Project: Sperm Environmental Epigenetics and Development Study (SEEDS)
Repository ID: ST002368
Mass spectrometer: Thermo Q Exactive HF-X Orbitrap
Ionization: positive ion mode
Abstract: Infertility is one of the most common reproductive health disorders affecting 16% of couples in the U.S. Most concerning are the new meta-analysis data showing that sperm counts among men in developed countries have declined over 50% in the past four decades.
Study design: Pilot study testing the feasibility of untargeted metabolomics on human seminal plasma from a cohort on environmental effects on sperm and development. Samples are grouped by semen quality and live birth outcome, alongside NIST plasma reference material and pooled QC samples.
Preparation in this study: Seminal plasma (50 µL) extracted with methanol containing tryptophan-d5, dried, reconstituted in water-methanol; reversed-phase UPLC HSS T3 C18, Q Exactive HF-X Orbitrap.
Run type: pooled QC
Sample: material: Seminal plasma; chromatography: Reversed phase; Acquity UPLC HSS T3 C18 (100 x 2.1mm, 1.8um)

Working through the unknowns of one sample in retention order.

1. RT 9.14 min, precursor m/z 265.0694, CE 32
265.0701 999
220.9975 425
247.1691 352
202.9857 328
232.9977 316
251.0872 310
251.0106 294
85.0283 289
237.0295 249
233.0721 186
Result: Ion formula C12H10N4NaO2+; adduct and structure open. Another ion of the same compound would help confirm this. Some main peaks are unassigned, so the spectrum may be mixed.

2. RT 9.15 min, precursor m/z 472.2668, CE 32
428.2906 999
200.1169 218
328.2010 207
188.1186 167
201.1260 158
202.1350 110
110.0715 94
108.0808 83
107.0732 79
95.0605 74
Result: Low-mass fragments fit 110.0715 C5H8N3+, 108.0808 C7H10N+, 95.0605 C5H7N2+. No formula scored well. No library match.

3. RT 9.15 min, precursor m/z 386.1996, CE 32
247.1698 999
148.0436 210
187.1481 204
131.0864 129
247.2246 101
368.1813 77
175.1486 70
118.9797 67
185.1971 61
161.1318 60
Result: Ion C19H32NO5S+, likely [M+H]+ of C19H31NO5S; structure open.
Peak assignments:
  m/z 118.9797 C3H3O3S+
  m/z 131.0864 C10H11+
  m/z 148.0436 C5H10NO2S+
  m/z 161.1318 C12H17+
  m/z 175.1486 C13H19+
  m/z 187.1481 C14H19+
  m/z 247.1698 C16H23O2+

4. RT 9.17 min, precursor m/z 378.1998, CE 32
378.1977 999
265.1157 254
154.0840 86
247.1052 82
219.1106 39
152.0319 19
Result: Tentative formulas, best first: C17H29N3NaO5+ (100% of fragment height). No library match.

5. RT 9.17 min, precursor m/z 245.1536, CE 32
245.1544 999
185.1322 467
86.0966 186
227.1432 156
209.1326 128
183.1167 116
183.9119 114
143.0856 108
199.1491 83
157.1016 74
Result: Losses from the precursor: H2O to 227.1432, 2 H2O to 209.1326, CH2O2 to 199.1491, C2H4O2 to 185.1322. Low-mass fragments fit 157.1016 C12H13+, 143.0856 C11H11+, 86.0966 C5H12N+. Often a marker: 86.0966 (leucine or isoleucine immonium); isomers are possible. No formula scored well. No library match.

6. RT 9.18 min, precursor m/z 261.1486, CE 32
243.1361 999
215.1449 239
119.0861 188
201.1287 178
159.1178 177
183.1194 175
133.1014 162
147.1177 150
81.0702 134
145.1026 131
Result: Ion formula C16H21O3+; adduct and structure open.

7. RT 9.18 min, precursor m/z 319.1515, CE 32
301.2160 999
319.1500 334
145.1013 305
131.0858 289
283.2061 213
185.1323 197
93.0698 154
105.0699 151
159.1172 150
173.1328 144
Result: Low-mass fragments fit 173.1328 C13H17+, 159.1172 C12H15+, 145.1013 C11H13+, 131.0858 C10H11+, 105.0699 C8H9+, 93.0698 C7H9+. No formula scored well. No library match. The spectrum may be mixed.

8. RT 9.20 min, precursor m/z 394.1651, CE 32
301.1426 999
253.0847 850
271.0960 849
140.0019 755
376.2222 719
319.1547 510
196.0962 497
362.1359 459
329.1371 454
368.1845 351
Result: Reads as calcium adduct ion (CaC14H31N4O4Cl+).

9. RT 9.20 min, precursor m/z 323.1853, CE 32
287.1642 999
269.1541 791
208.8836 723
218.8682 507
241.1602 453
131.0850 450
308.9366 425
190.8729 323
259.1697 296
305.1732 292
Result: Ion C18H27O5+, likely [M+H]+ of C18H26O5; structure open.
Peak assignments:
  m/z 131.0850 C10H11+
  m/z 259.1697 C17H23O2+
  m/z 269.1541 C18H21O2+
  m/z 287.1642 C18H23O3+

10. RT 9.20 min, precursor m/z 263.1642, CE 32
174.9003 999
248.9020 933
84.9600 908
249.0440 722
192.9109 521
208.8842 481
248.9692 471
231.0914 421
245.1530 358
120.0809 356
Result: Losses from the precursor: H2O to 245.1530. No formula scored well. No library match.

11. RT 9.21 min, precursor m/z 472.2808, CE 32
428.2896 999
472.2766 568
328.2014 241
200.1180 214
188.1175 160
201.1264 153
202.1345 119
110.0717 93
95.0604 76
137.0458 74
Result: Low-mass fragments fit 137.0458 C5H5N4O+, 110.0717 C5H8N3+, 95.0604 C5H7N2+. Tentative formulas, best first: C26H38N3O5+ (80% of fragment height). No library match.

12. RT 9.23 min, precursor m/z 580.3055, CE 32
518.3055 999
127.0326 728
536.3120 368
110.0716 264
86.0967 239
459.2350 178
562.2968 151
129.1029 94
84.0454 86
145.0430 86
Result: Losses from the precursor: H2O to 562.2968. Low-mass fragments fit 129.1029 C6H13N2O+, 110.0716 C5H8N3+, 86.0967 C5H12N+. Often a marker: 110.0716 (histidine immonium), 86.0967 (leucine or isoleucine immonium); isomers are possible. No formula scored well. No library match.

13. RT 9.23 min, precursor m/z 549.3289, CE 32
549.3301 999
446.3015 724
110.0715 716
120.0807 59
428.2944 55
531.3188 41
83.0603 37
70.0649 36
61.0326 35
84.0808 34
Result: Low-mass fragments fit 120.0807 C8H10N+, 110.0715 C5H8N3+, 83.0603 C4H7N2+, 70.0649 C4H8N+. Often a marker: 110.0715 (histidine immonium); isomers are possible. No formula scored well. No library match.

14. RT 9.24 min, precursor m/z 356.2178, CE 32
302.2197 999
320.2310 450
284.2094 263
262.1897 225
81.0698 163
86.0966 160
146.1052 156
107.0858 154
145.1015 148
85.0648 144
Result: Ion formula C17H30N3O5+; adduct and structure open. This scan alone may not settle the call. The spectrum may be mixed.
Peak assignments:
  m/z 81.0698 C6H9+
  m/z 85.0648 C5H9O+
  m/z 86.0966 C5H12N+
  m/z 107.0858 C8H11+
  m/z 145.1015 C11H13+

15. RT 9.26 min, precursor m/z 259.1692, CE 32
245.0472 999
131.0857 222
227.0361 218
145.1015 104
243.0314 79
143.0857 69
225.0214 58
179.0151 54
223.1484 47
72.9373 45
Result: Ion formula C17H23O2+; adduct and structure open. This scan alone may not settle the call. Some main peaks are unassigned, so the spectrum may be mixed. The spectrum may be mixed.

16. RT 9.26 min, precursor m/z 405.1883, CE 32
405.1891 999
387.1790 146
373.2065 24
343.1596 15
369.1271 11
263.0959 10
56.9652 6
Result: Ion C20H30NaO7+, likely [M+Na]+ of C20H30O7; structure open.
Peak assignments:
  m/z 387.1790 C20H28NaO6+
  m/z 405.1891 precursor

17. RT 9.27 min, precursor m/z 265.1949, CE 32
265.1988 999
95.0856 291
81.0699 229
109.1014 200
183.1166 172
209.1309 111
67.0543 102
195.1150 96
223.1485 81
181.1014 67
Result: Tentative formulas, best first: C20H25+ (77% of fragment height). Under C20H25+: assigned ions: 223.1485 C17H19+, 183.1166 C14H15+, 181.1014 C14H13+, 109.1014 C8H13+, 95.0856 C7H11+, 81.0699 C6H9+, 67.0543 C5H7+. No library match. The spectrum may be mixed.

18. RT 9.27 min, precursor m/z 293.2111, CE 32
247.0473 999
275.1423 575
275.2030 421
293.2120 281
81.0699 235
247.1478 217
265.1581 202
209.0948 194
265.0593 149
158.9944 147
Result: Ion formula C18H29O3+; adduct and structure open. This scan alone may not settle the call.

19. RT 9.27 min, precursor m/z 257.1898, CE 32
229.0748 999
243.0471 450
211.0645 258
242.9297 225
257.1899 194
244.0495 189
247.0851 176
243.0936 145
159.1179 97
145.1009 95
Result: Best ion formula, uncertain: C18H25O+. Some main peaks are unassigned, so the spectrum may be mixed. The spectrum may be mixed.

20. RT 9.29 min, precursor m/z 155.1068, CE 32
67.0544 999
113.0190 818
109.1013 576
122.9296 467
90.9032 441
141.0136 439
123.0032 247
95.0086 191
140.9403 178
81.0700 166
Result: Ion C9H15O2+, likely [M+H]+ of C9H14O2; structure open. Some main peaks are unassigned, so the spectrum may be mixed. The spectrum may be mixed.

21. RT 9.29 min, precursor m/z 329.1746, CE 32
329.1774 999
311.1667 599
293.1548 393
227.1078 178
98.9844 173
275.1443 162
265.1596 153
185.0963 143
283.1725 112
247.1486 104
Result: Losses from the precursor: 2 H2O to 293.1548, 3 H2O to 275.1443, CH2O2 + H2O to 265.1596. No formula scored well. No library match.

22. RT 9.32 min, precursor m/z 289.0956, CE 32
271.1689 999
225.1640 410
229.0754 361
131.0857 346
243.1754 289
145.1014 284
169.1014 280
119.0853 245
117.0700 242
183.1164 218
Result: Losses from the precursor: C2H4O2 to 229.0754. Low-mass fragments fit 169.1014 C13H13+, 131.0857 C10H11+, 119.0853 C9H11+, 117.0700 C9H9+. No formula scored well. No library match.

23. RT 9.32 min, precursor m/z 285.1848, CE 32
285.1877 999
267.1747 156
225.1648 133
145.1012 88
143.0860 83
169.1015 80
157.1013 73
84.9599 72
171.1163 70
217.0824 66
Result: Losses from the precursor: H2O to 267.1747, C2H4O2 to 225.1648. Low-mass fragments fit 169.1015 C13H13+, 157.1013 C12H13+, 145.1012 C11H13+, 143.0860 C11H11+. No formula scored well. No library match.

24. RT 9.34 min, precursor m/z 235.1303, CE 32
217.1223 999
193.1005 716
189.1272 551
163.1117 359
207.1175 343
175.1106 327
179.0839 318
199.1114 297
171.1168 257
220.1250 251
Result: Low-mass fragments fit 163.1117 C11H15O+. No formula scored well. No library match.

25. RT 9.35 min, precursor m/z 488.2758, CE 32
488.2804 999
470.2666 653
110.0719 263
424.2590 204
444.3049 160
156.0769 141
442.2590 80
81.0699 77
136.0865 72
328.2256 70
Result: Losses from the precursor: H2O to 470.2666, CH2O2 + H2O to 424.2590. Tentative formulas, best first: C26H38N3O6+ (74% of fragment height); C27H42N3OS2+ (79% of fragment height). If right, neutral C26H37N3O6, [M+H]+. Under C26H38N3O6+: assigned ions: 470.2666 C26H36N3O5+, 424.2590 C25H34N3O3+, 156.0769 C6H10N3O2+, 136.0865 C7H10N3+, 110.0719 C5H8N3+, 81.0699 C6H9+. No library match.

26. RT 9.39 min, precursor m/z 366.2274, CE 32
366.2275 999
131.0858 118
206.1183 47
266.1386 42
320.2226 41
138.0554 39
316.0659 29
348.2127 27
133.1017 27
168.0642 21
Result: Best ion formula, uncertain: C20H32NO5+.
Peak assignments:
  m/z 131.0858 C10H11+
  m/z 133.1017 C10H13+
  m/z 138.0554 C7H8NO2+
  m/z 206.1183 C12H16NO2+
  m/z 266.1386 C14H20NO4+
  m/z 320.2226 C19H30NO3+
  m/z 366.2275 precursor

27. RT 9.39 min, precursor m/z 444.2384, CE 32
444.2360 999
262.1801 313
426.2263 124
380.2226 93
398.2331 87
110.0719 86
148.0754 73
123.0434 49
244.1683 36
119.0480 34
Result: Ion C25H34NO6+, likely [M+H]+ of C25H33NO6; structure open.
Peak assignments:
  m/z 123.0434 C7H7O2+
  m/z 148.0754 C9H10NO+
  m/z 262.1801 C16H24NO2+
  m/z 380.2226 C24H30NO3+
  m/z 398.2331 C24H32NO4+
  m/z 426.2263 C25H32NO5+
  m/z 444.2360 precursor

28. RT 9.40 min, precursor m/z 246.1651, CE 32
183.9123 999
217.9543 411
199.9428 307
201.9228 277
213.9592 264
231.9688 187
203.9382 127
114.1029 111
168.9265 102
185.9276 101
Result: Low-mass fragments fit 114.1029 C5H12N3+. No formula scored well. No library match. The spectrum may be mixed.

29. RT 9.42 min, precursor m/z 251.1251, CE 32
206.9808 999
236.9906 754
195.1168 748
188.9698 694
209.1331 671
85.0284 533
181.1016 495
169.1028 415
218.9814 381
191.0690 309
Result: Low-mass fragments fit 85.0284 C4H5O2+. No formula scored well. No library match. The spectrum may be mixed.

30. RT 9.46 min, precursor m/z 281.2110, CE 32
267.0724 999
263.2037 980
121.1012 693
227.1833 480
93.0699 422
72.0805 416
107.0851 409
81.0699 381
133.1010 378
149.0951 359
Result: Ion C17H29O3+, likely [M+H]+ of C17H28O3; structure open.
Peak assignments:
  m/z 81.0699 C6H9+
  m/z 93.0699 C7H9+
  m/z 107.0851 C8H11+
  m/z 121.1012 C9H13+
  m/z 133.1010 C10H13+

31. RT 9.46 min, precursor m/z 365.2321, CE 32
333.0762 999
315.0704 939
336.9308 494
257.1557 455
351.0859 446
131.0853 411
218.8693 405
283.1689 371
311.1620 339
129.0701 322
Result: Best ion formula, uncertain: C21H33O5+. Another ion of the same compound would help confirm this.

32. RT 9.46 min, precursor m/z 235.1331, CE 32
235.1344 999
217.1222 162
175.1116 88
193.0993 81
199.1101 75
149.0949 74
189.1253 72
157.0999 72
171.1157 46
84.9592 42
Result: Ion formula C14H19O3+; adduct and structure open.

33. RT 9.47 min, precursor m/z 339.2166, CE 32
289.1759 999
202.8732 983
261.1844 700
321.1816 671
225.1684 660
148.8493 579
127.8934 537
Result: Best ion formula, uncertain: C19H31O5+.

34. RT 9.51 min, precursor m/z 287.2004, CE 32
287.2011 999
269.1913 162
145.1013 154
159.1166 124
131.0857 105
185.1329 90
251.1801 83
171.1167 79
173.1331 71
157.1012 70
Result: Ion formula C19H27O2+; adduct and structure open.
Peak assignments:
  m/z 131.0857 C10H11+
  m/z 145.1013 C11H13+
  m/z 157.1012 C12H13+
  m/z 159.1166 C12H15+
  m/z 171.1167 C13H15+
  m/z 173.1331 C13H17+
  m/z 185.1329 C14H17+
  m/z 251.1801 C19H23+
  m/z 287.2011 precursor
